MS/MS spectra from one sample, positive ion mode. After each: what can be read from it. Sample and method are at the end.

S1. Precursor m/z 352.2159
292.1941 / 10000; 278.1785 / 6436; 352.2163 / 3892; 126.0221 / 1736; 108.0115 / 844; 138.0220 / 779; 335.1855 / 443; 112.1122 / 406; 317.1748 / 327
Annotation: Tentative composition C16H34NO5S+. This ion alone may not settle the call. Estimated probability 0.59. RT 8.5 min.
Peaks: 352.2163 precursor; 292.1941 C14H30NO3S+; 278.1785 C13H28NO3S+; 138.0220 C3H8NO3S+; 126.0221 C2H8NO3S+; 112.1122 C7H14N+; 108.0115 C2H6NO2S+

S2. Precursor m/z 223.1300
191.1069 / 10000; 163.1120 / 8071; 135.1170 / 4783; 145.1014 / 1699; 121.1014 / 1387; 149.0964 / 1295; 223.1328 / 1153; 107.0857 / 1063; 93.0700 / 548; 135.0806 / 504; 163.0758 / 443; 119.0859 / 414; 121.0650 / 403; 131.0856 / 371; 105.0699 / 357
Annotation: Tentative composition C11H20NaO3+. The call may need more than this one scan. Estimated probability 0.68. RT 8.5 min.
Peaks: 223.1328 precursor; 163.1120 C11H15O+; 149.0964 C10H13O+; 145.1014 C11H13+; 135.1170 C10H15+; 135.0806 C9H11O+; 121.1014 C9H13+; 121.0650 C8H9O+; 119.0859 C9H11+; 107.0857 C8H11+; 93.0700 C7H9+

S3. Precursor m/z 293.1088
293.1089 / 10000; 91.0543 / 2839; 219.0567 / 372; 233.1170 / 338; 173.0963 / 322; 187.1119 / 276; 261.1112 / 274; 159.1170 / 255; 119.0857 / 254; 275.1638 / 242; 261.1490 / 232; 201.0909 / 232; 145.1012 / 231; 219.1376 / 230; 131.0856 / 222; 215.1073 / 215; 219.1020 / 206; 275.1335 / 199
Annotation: Tentative composition C19H18OP+. A better scan would help confirm this. RT 8.5 min.

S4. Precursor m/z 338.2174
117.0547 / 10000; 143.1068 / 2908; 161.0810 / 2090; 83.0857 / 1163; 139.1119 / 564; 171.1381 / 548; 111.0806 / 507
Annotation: Likely formula C15H28O7 ([M+NH4]+, ion C15H32NO7+). Estimated probability 0.89. RT 8.5 min.
Peaks: 171.1381 C10H19O2+; 161.0810 C7H13O4+; 143.1068 C8H15O2+; 139.1119 C9H15O+; 117.0547 C5H9O3+; 111.0806 C7H11O+; 83.0857 C6H11+

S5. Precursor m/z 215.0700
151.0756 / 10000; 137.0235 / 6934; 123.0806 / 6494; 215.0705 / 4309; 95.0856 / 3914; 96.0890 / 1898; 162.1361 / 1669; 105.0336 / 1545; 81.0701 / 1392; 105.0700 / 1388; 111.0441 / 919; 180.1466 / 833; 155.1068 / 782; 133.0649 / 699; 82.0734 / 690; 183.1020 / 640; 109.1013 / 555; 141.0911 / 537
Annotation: Likely formula C13H10O3 ([M+H]+, ion C13H11O3+). RT 8.5 min.

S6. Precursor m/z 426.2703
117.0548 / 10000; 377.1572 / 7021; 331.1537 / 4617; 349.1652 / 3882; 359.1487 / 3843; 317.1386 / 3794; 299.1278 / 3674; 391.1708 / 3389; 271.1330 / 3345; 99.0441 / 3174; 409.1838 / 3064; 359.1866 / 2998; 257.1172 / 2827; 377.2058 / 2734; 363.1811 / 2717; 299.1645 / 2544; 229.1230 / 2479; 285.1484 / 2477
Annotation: The ion is C19H40NO9+. A better scan would help confirm this. Much of the strong signal is not assigned to this ion. RT 8.6 min.

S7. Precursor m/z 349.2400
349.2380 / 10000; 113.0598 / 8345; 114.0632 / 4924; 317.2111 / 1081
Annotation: Tentative composition C21H33O4+. Estimated probability 0.76. RT 8.6 min.
Peaks: 349.2380 precursor; 317.2111 C20H29O3+; 113.0598 C6H9O2+

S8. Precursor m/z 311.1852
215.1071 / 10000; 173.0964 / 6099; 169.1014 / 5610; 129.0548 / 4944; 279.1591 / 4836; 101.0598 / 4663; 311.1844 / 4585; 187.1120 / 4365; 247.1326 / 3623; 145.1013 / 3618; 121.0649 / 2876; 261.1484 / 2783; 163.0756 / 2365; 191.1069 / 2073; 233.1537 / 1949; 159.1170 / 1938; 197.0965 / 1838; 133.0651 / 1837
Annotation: Probably not a sample metabolite as such: calcium adduct ion, CaC11H31N2O5+. Estimated probability 0.53. RT 8.6 min.

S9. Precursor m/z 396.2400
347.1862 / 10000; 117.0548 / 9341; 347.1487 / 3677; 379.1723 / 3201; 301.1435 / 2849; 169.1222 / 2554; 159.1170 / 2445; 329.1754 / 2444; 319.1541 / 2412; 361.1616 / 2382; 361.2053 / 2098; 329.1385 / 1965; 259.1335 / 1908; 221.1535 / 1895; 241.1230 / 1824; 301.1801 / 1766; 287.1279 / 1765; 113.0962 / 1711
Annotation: Tentative composition C21H34NO6+. A better scan would help confirm this. Estimated probability 0.63. RT 8.6 min.
Peaks: 347.1862 C20H27O5+; 329.1754 C20H25O4+; 319.1541 C18H23O5+; 301.1801 C19H25O3+; 301.1435 C18H21O4+; 221.1535 C14H21O2+; 169.1222 C10H17O2+; 159.1170 C12H15+; 117.0548 C5H9O3+; 113.0962 C7H13O+

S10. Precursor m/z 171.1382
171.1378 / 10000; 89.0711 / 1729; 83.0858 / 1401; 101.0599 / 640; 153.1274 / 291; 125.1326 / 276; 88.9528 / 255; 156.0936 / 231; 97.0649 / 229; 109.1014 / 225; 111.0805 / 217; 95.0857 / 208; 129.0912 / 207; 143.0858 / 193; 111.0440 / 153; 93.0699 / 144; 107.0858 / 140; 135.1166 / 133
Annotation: Likely formula C10H18O2 ([M+H]+, ion C10H19O2+). Estimated probability 1.00. RT 8.6 min.
Peaks: 171.1378 precursor; 153.1274 C10H17O+; 135.1166 C10H15+; 129.0912 C7H13O2+; 125.1326 C9H17+; 111.0805 C7H11O+; 109.1014 C8H13+; 107.0858 C8H11+; 101.0599 C5H9O2+; 97.0649 C6H9O+; 95.0857 C7H11+; 93.0699 C7H9+; 83.0858 C6H11+

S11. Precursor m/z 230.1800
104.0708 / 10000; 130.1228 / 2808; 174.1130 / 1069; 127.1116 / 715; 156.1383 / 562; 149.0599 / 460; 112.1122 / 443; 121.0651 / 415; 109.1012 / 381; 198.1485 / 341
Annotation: No confident formula. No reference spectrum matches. RT 8.7 min.

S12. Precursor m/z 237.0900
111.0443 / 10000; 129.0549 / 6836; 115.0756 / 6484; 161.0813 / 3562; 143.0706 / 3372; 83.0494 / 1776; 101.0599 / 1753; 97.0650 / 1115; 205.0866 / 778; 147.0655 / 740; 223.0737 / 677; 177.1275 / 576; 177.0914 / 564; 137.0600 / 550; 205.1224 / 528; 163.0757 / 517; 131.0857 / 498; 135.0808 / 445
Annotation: Tentative composition C10H18ClO4+. Estimated probability 0.64. RT 8.7 min.
Peaks: 223.0737 C9H16ClO4+; 161.0813 C7H13O4+; 147.0655 C6H11O4+; 143.0706 C7H11O3+; 137.0600 C8H9O2+; 135.0808 C9H11O+; 131.0857 C10H11+; 129.0549 C6H9O3+; 115.0756 C6H11O2+; 111.0443 C6H7O2+; 101.0599 C5H9O2+; 97.0650 C6H9O+; 83.0494 C5H7O+

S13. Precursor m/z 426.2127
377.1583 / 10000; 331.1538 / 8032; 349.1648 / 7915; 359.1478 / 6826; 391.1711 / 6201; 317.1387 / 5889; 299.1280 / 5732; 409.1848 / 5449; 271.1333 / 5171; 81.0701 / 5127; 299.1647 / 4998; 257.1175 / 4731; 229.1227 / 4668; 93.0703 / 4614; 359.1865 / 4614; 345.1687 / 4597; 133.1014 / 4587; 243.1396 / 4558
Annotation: Likely formula C21H28O8 ([M+NH4]+, ion C21H32NO8+). Estimated probability 0.95. RT 8.7 min.
Peaks: 349.1648 C19H25O6+; 331.1538 C19H23O5+; 317.1387 C18H21O5+; 299.1647 C19H23O3+; 299.1280 C18H19O4+; 229.1227 C15H17O2+; 133.1014 C10H13+; 93.0703 C7H9+; 81.0701 C6H9+

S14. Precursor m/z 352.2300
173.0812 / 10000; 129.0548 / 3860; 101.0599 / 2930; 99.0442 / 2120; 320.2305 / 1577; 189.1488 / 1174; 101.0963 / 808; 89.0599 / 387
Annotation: By mass alone: 129.0548 C6H9O3+, 101.0963 C6H13O+, 101.0599 C5H9O2+, 99.0442 C5H7O2+. No confident formula. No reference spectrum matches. RT 8.7 min.

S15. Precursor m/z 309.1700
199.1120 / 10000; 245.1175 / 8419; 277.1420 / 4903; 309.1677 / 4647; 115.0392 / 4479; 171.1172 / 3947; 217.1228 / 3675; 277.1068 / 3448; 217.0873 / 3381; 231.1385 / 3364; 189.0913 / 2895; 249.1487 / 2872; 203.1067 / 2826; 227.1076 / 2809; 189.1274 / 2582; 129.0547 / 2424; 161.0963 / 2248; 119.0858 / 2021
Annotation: The ion is C17H25O5+. A better scan would help confirm this. Estimated probability 0.93. RT 8.8 min.
Peaks: 309.1677 precursor; 249.1487 C15H21O3+; 245.1175 C15H17O3+; 231.1385 C15H19O2+; 227.1076 C15H15O2+; 217.1228 C14H17O2+; 203.1067 C13H15O2+; 199.1120 C14H15O+; 189.1274 C13H17O+; 189.0913 C12H13O2+; 171.1172 C13H15+; 161.0963 C11H13O+; 129.0547 C6H9O3+; 119.0858 C9H11+; 115.0392 C5H7O3+

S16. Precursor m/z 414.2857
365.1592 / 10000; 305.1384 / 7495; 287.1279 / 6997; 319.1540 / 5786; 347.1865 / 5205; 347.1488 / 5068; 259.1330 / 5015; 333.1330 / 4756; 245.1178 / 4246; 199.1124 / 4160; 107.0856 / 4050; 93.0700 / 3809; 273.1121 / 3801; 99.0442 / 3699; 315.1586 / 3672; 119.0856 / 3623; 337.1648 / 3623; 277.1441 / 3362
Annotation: Tentative composition C22H40NO6+. A better scan would help confirm this. Much of the strong signal is not assigned to this ion. RT 8.8 min.

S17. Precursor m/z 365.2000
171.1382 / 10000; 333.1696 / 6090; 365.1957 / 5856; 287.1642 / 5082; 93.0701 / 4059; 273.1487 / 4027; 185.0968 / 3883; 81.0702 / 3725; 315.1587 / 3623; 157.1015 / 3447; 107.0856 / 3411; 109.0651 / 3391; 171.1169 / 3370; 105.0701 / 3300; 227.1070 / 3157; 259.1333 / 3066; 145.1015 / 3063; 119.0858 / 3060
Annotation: By mass alone: 171.1382 C10H19O2+, 171.1169 C13H15+, 157.1015 C12H13+, 145.1015 C11H13+, 119.0858 C9H11+, 109.0651 C7H9O+, 107.0856 C8H11+, 105.0701 C8H9+, 93.0701 C7H9+, 81.0702 C6H9+. No confident formula. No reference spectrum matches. RT 8.8 min.

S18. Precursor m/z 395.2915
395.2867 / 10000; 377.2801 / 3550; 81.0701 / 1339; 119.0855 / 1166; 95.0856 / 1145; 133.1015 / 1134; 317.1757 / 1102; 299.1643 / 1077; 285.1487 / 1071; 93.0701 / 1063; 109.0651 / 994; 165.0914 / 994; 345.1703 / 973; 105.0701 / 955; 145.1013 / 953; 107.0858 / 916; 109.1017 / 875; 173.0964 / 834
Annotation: Neutral losses: H2O to 377.2801. Tentative formulas, best first: C22H39N2O4+ (76% of fragment height). If right, neutral C22H38N2O4, [M+H]+. Assuming C22H39N2O4+: main product ions: 377.2801 C22H37N2O3+, 173.0964 C12H13O+, 165.0914 C10H13O2+, 145.1013 C11H13+, 133.1015 C10H13+, 119.0855 C9H11+, 109.1017 C8H13+, 109.0651 C7H9O+, 107.0858 C8H11+, 105.0701 C8H9+, 95.0856 C7H11+, 93.0701 C7H9+, 81.0701 C6H9+. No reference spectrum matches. RT 8.8 min.

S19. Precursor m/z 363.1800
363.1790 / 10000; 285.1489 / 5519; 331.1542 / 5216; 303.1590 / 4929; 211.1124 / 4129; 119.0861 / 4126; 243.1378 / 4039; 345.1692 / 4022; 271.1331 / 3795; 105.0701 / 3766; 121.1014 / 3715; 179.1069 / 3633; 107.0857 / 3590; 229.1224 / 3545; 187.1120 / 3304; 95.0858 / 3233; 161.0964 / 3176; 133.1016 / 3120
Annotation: Likely formula C20H26O6 ([M+H]+, ion C20H27O6+). Estimated probability 0.80. RT 8.8 min.
Peaks: 363.1790 precursor; 345.1692 C20H25O5+; 331.1542 C19H23O5+; 303.1590 C18H23O4+; 285.1489 C18H21O3+; 271.1331 C17H19O3+; 243.1378 C16H19O2+; 229.1224 C15H17O2+; 211.1124 C15H15O+; 187.1120 C13H15O+; 179.1069 C11H15O2+; 161.0964 C11H13O+; 133.1016 C10H13+; 121.1014 C9H13+; 119.0861 C9H11+; 107.0857 C8H11+; 105.0701 C8H9+; 95.0858 C7H11+

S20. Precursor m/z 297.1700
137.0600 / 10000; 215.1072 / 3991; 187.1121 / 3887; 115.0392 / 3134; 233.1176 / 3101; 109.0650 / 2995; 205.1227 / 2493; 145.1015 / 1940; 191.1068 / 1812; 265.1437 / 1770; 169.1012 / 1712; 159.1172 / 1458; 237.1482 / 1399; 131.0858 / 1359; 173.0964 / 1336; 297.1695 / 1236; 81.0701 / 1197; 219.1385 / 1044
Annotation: Likely formula C16H24O5 ([M+H]+, ion C16H25O5+). Estimated probability 0.88. RT 8.9 min.
Peaks: 297.1695 precursor; 265.1437 C15H21O4+; 237.1482 C14H21O3+; 233.1176 C14H17O3+; 219.1385 C14H19O2+; 215.1072 C14H15O2+; 205.1227 C13H17O2+; 191.1068 C12H15O2+; 187.1121 C13H15O+; 169.1012 C13H13+; 159.1172 C12H15+; 145.1015 C11H13+; 137.0600 C8H9O2+; 131.0858 C10H11+; 115.0392 C5H7O3+; 109.0650 C7H9O+; 81.0701 C6H9+

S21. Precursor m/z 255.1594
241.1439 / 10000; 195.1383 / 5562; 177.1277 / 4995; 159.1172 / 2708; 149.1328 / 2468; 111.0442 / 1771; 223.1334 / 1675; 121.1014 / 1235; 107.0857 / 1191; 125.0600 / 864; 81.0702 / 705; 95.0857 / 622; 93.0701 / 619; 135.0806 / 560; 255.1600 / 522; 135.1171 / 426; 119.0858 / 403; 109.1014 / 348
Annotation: Likely formula C14H22O4 ([M+H]+, ion C14H23O4+). Estimated probability 0.79. RT 8.9 min.
Peaks: 255.1600 precursor; 241.1439 C13H21O4+; 223.1334 C13H19O3+; 195.1383 C12H19O2+; 177.1277 C12H17O+; 159.1172 C12H15+; 149.1328 C11H17+; 135.1171 C10H15+; 135.0806 C9H11O+; 125.0600 C7H9O2+; 121.1014 C9H13+; 119.0858 C9H11+; 111.0442 C6H7O2+; 107.0857 C8H11+; 95.0857 C7H11+; 93.0701 C7H9+; 81.0702 C6H9+

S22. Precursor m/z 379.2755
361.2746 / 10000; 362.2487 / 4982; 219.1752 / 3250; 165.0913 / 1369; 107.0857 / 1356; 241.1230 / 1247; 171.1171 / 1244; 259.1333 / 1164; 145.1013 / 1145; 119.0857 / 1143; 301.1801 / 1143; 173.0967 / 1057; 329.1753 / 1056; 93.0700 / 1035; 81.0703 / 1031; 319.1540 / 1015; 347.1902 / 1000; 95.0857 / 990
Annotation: Neutral losses: NH3 to 362.2487. By mass alone: 171.1171 C13H15+, 165.0913 C10H13O2+, 145.1013 C11H13+, 119.0857 C9H11+, 107.0857 C8H11+, 95.0857 C7H11+, 93.0700 C7H9+, 81.0703 C6H9+. No confident formula. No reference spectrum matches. RT 8.9 min.

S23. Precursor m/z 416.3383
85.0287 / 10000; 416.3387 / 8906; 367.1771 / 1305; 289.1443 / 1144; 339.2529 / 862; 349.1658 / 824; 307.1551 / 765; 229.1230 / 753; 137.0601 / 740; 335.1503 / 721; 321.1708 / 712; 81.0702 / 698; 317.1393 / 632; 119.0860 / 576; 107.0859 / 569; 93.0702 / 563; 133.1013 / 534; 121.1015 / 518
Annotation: The ion is C23H46NO5+. Class: Fatty Acyls. A better scan would help confirm this. Estimated probability 0.94. RT 9.0 min.
Peaks: 416.3387 precursor; 339.2529 C20H35O4+; 137.0601 C8H9O2+; 133.1013 C10H13+; 121.1015 C9H13+; 119.0860 C9H11+; 107.0859 C8H11+; 93.0702 C7H9+; 85.0287 C4H5O2+; 81.0702 C6H9+

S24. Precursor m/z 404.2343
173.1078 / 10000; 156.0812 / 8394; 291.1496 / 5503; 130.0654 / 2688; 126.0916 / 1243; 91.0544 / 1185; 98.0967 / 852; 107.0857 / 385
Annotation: Tentative formulas, best first: C25H30N3O2+ (98% of fragment height). If right, neutral C25H29N3O2, [M+H]+. Assuming C25H30N3O2+: main product ions: 291.1496 C19H19N2O+, 173.1078 C11H13N2+, 156.0812 C11H10N+, 130.0654 C9H8N+, 126.0916 C7H12NO+, 98.0967 C6H12N+, 91.0544 C7H7+. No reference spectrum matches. RT 9.0 min.

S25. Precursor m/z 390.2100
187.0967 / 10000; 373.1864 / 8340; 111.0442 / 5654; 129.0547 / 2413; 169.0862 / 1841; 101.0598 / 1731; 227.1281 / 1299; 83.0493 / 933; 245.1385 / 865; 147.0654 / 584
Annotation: By mass alone: 169.0862 C9H13O3+, 147.0654 C6H11O4+, 129.0547 C6H9O3+, 111.0442 C6H7O2+, 101.0598 C5H9O2+, 83.0493 C5H7O+. No confident formula. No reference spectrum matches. RT 9.0 min.

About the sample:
Source given for the study: environmental samples
MS platform: Q Exactive
Setting: coral reef, Moorea
Extract: solid-phase extraction (PPL)
Material: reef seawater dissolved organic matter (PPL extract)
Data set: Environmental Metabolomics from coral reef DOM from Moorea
